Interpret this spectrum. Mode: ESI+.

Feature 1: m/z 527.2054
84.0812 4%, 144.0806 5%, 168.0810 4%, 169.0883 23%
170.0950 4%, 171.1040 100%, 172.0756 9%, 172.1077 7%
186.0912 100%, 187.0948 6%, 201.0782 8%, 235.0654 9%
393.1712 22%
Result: Not annotated. RT 16.4 min.

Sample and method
Source given for the study: environmental samples
This injection: method: carboxylic derivatization
Project: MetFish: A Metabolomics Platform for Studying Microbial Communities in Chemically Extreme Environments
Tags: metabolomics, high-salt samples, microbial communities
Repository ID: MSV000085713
